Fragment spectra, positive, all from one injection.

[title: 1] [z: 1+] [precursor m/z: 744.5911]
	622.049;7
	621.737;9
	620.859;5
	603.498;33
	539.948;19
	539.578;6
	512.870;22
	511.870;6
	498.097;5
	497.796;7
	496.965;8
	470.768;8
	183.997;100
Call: Best ion formula, uncertain: C42H83NO7P+. This scan alone may not settle the call. Some main peaks are unassigned, so the spectrum may be mixed. RT 51.0 min.

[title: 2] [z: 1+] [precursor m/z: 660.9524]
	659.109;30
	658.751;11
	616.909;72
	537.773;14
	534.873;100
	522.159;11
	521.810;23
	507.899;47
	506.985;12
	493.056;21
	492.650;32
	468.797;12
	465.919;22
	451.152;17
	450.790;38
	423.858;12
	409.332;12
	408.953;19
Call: Likely inorganic or metal-containing ion. RT 51.0 min.

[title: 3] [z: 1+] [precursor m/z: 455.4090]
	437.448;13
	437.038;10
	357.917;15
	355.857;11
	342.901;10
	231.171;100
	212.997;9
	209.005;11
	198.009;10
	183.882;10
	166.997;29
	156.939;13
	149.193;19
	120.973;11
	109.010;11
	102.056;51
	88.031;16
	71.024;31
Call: Best ion formula, uncertain: C28H55O4+. This scan alone may not settle the call. Some main peaks are unassigned, so the spectrum may be mixed. RT 51.0 min.

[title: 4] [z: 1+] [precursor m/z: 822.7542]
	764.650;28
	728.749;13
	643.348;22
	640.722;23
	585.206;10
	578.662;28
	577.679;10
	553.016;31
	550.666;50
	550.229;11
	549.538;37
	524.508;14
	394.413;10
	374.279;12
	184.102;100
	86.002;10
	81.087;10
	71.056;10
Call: Best ion formula, uncertain: C51H100NO6+. Some main peaks are unassigned, so the spectrum may be mixed. RT 51.0 min.

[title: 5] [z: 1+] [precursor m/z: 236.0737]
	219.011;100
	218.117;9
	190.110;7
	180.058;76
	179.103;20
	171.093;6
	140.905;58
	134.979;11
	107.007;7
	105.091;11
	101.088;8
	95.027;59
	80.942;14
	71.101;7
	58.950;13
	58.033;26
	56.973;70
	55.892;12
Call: Unassigned. RT 51.0 min.

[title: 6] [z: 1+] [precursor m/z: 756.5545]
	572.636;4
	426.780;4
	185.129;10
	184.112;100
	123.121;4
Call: Best ion formula, uncertain: C42H79NO8P+. Likely class: Glycerophospholipids. RT 51.0 min.
Peak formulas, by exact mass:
- 184.112 = C13H14N+

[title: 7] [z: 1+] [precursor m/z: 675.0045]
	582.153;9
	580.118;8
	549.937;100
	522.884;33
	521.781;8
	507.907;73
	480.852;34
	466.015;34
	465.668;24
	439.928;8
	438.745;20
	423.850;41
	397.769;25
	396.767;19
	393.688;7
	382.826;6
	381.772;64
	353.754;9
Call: Likely inorganic or metal-containing ion. RT 51.0 min.

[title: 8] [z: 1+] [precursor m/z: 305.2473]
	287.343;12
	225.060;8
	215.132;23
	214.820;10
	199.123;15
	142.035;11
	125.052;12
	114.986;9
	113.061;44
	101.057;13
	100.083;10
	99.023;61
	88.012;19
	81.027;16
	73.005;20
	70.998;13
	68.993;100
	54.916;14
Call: Best ion formula, uncertain: C20H33O2+. Some main peaks are unassigned, so the spectrum may be mixed. RT 51.0 min.

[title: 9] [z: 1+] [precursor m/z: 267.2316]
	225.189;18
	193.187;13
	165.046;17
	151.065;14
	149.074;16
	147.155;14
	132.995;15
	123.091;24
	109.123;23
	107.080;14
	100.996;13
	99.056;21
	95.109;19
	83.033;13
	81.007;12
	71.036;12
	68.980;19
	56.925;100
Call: No annotation. RT 51.0 min.

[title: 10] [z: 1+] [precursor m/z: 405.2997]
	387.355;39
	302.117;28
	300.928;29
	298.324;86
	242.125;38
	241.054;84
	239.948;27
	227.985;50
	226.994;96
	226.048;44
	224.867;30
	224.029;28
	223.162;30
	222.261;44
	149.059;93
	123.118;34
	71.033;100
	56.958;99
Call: Best ion formula, uncertain: C25H41O4+. Some main peaks are unassigned, so the spectrum may be mixed. RT 51.1 min.

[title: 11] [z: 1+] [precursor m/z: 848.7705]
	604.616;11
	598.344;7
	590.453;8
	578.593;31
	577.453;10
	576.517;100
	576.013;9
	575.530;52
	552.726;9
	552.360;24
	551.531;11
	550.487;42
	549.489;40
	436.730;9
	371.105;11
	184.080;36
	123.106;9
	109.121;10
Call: The ion is C53H102NO6+. RT 51.1 min.

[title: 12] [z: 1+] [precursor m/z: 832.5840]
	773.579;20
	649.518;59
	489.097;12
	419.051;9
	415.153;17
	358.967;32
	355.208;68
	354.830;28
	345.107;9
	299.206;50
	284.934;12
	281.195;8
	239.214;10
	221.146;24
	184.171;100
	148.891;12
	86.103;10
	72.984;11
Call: Best ion formula, uncertain: C48H83NO8P+. This scan alone may not settle the call. RT 51.1 min.

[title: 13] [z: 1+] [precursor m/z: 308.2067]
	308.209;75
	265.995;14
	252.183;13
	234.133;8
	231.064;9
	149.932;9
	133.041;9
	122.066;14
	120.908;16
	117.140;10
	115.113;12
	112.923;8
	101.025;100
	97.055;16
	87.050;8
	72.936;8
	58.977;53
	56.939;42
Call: Unassigned. RT 51.1 min.

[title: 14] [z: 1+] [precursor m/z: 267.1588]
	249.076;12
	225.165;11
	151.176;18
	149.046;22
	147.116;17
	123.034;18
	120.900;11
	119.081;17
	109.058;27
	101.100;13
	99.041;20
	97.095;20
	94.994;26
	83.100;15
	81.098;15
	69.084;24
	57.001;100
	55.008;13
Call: Not annotated. RT 51.2 min.

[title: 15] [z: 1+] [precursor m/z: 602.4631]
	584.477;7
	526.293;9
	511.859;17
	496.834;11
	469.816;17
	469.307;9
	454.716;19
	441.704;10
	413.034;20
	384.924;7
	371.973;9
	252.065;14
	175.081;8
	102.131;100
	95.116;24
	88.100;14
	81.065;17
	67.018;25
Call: Not annotated. RT 51.2 min.

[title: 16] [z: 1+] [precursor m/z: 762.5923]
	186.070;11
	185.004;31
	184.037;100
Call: Tentatively the lipid PC 34:1 (C42H82NO8P, [M+H]+). What was isolated is the M+2 isotope of that ion. RT 51.2 min.

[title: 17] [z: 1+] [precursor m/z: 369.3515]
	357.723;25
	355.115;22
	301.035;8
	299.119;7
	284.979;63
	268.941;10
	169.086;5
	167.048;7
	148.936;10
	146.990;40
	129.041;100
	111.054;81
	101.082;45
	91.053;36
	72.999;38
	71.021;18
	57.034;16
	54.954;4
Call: Best ion formula, uncertain: C27H45+. Possibly formed in the source. Some main peaks are unassigned, so the spectrum may be mixed. RT 51.2 min.

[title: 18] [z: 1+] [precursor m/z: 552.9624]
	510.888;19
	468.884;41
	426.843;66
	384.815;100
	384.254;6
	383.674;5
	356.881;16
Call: Likely inorganic or metal-containing ion. RT 51.3 min.

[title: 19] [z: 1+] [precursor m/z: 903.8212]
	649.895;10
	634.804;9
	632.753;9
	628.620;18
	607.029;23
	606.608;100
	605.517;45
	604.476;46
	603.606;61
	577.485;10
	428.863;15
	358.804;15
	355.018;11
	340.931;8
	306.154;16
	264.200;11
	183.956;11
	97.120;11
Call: Best ion formula, uncertain: C57H108NO6+. What was isolated is the M+1 isotope of that ion. RT 51.3 min.

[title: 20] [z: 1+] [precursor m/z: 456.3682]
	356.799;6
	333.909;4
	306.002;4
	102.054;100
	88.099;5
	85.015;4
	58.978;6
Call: Best ion formula, uncertain: C26H50NO5+. RT 51.3 min.
Peak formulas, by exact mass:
- 102.054 = C4H8NO2+

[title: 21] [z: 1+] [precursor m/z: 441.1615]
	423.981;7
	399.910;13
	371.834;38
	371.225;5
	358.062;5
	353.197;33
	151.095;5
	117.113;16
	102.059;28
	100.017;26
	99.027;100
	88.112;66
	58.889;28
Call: Unassigned. RT 51.3 min.

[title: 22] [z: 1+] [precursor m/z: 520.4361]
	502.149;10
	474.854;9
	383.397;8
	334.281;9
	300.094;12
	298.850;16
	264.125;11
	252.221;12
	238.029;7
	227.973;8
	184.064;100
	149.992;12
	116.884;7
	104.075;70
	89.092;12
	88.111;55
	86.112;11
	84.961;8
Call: Best ion formula, uncertain: C32H58NO4+. Some main peaks are unassigned, so the spectrum may be mixed. RT 51.3 min.

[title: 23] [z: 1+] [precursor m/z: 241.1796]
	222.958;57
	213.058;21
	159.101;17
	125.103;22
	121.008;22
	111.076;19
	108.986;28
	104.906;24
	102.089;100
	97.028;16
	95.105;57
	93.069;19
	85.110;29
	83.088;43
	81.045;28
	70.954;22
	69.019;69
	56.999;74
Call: No annotation. RT 51.3 min.

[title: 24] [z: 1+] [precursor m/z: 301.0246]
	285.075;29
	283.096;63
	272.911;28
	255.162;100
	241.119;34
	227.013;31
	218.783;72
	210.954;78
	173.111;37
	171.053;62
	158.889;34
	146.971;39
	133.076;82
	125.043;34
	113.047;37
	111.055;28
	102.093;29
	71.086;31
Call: No confident match or formula. RT 51.4 min.

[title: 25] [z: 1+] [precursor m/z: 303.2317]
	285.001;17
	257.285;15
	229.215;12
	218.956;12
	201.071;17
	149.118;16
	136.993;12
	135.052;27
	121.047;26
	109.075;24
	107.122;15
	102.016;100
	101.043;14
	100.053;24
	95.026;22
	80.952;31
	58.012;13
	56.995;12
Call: Best ion formula, uncertain: C20H31O2+. Some main peaks are unassigned, so the spectrum may be mixed. RT 51.4 min.

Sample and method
Organism: Homo sapiens
Instrument: Orbitrap Eclipse
Material: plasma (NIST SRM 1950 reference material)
Method: MS/MS in quadrupole linear ion trap
Dataset: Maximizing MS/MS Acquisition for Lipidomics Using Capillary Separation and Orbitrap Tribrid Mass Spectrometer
Tags: lipidomics, nanoLC, tribrid instrument
